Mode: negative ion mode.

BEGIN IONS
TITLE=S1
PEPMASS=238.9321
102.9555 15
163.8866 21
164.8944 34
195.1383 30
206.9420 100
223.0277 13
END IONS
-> Reads as inorganic or metal-containing ion. Estimated probability 0.80. Elutes at 2294 s. CE 21.5.

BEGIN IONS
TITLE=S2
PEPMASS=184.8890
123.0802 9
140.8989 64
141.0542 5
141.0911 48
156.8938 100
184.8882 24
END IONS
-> Mass differences fit CO to 156.8938, CO2 to 140.8989. The spectrum may be mixed. Elutes at 2293 s. CE 21.5.

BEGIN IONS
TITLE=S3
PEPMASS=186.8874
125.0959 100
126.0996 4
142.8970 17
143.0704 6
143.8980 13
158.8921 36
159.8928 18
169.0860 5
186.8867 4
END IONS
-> Reads as inorganic or metal-containing ion. Estimated probability 0.80. The spectrum may be mixed. Elutes at 2291 s. CE 21.5.

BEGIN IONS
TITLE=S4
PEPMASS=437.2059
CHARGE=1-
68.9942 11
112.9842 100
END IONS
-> Ion formula probably C23H30N2NaO5-. Another ion of the same compound would help confirm this. Elutes at 2296 s. CE 21.5.

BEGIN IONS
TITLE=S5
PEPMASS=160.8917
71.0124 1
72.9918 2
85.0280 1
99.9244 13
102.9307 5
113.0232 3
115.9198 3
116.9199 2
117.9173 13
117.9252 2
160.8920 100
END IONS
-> Reads as inorganic or metal-containing ion. Estimated probability 0.80. Elutes at 2292 s. CE 21.5.

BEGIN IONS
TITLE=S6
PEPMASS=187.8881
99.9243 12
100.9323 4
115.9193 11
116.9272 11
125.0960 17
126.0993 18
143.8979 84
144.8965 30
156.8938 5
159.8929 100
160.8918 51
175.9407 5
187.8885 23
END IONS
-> Reads as inorganic or metal-containing ion. Estimated probability 0.80. Elutes at 2294 s. CE 21.5.

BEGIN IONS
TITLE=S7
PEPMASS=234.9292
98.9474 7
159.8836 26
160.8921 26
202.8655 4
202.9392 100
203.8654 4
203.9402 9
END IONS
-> Reads as inorganic or metal-containing ion. Estimated probability 0.80. Elutes at 2296 s. CE 21.5.

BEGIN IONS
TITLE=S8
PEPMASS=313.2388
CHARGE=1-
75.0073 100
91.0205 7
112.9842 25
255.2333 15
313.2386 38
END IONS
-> Likely formula C18H34O4 ([M-H]-, ion C18H33O4-). Much of the strong signal is not assigned to this ion. Elutes at 2291 s. CE 21.5.

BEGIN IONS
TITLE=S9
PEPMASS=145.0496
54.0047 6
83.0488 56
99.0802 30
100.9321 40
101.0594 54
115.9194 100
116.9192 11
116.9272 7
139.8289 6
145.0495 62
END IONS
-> Reads as inorganic or metal-containing ion. This scan alone may not settle the call. Estimated probability 0.78. The spectrum may be mixed. Elutes at 2293 s. CE 21.5.

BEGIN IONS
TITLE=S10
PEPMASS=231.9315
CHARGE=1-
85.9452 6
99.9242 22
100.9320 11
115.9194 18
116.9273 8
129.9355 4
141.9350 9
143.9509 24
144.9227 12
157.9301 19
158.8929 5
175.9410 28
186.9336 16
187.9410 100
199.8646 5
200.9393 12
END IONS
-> Reads as inorganic or metal-containing ion. Estimated probability 0.80. Elutes at 2291 s. CE 21.5.

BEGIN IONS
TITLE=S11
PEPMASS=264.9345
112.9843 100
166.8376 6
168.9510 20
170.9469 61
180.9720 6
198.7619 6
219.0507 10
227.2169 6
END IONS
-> Reads as inorganic or metal-containing ion. Estimated probability 0.80. Elutes at 2296 s. CE 21.5.

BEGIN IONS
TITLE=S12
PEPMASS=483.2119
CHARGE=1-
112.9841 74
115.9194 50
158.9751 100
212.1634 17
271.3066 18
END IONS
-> Ion formula probably C24H30F3N2O5-. Another ion of the same compound would help confirm this. Elutes at 2294 s. CE 21.5.

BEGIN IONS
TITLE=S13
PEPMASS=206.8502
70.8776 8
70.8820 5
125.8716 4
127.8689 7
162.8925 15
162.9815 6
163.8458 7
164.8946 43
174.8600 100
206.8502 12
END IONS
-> Reads as inorganic or metal-containing ion. Estimated probability 0.80. The spectrum may be mixed. Elutes at 2292 s. CE 21.5.

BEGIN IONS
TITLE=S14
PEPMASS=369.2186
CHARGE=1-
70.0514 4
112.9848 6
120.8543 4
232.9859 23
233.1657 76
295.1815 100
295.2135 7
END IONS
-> Ion formula probably C22H29N2O3-. This scan alone may not settle the call. Estimated probability 0.82. Elutes at 2291 s. CE 21.5.
Assigned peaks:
  m/z 233.1657 C14H21N2O-
  m/z 295.1815 C19H23N2O-

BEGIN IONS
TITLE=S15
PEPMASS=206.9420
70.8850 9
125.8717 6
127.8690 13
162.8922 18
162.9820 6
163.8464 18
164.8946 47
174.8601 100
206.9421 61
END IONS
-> Reads as inorganic or metal-containing ion. Estimated probability 0.80. The spectrum may be mixed. Elutes at 2291 s. CE 21.5.

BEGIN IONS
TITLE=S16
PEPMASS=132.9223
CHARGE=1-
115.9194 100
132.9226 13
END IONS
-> Reads as inorganic or metal-containing ion. This scan alone may not settle the call. Estimated probability 0.78. Elutes at 2292 s. CE 21.5.

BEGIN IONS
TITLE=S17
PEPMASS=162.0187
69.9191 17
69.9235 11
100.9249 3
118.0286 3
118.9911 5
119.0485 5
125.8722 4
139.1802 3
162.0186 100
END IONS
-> Reads as inorganic or metal-containing ion. Estimated probability 0.80. Elutes at 2296 s. CE 21.5.

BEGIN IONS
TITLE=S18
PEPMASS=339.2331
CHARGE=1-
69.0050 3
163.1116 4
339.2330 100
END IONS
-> Ion formula C23H31O2-; adduct and structure open. This scan alone may not settle the call. Elutes at 2293 s. CE 21.5.

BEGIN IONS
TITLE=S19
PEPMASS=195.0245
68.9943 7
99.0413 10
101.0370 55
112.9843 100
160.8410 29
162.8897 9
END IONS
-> Reads as inorganic or metal-containing ion. Estimated probability 0.80. Elutes at 2294 s. CE 21.5.

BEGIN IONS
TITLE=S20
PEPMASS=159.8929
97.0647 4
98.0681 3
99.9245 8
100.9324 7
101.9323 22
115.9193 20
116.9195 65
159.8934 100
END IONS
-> Reads as inorganic or metal-containing ion. Estimated probability 0.80. The spectrum may be mixed. Elutes at 2292 s. CE 21.5.

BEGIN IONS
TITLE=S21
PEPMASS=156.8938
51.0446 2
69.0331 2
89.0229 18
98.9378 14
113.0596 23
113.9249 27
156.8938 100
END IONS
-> Reads as inorganic or metal-containing ion. Estimated probability 0.80. The spectrum may be mixed. Elutes at 2292 s. CE 21.5.

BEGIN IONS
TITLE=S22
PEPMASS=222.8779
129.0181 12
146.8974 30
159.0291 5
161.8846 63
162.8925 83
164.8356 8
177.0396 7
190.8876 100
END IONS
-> Reads as inorganic or metal-containing ion. Estimated probability 0.80. Elutes at 2292 s. CE 21.5.

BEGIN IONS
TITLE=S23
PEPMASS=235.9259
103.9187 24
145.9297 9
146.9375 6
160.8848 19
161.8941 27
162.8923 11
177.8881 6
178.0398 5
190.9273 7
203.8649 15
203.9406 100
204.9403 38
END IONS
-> Reads as inorganic or metal-containing ion. Estimated probability 0.80. Elutes at 2295 s. CE 21.5.

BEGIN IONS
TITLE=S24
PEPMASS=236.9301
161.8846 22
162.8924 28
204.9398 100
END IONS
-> Reads as inorganic or metal-containing ion. Estimated probability 0.80. Elutes at 2295 s. CE 21.5.

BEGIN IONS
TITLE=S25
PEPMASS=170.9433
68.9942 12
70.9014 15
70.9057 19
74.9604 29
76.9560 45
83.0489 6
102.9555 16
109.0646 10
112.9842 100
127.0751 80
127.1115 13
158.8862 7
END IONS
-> Reads as inorganic or metal-containing ion. Estimated probability 0.80. The spectrum may be mixed. Elutes at 2296 s. CE 21.5.

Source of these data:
Sample origin: Solanum lycopersicum
Mass spectrometer: Thermo Q Exactive Plus Orbitrap
Sample: treatment: hypoxia (48 h waterlogging); method: C30 reversed phase, negative mode; strain: Moneymaker; extract: isopropanol/chloroform/methanol lipid extraction; material: roots; chromatography: Reversed phase; Thermo Accucore C30 (150 x 2.1mm,2.6um)
Study: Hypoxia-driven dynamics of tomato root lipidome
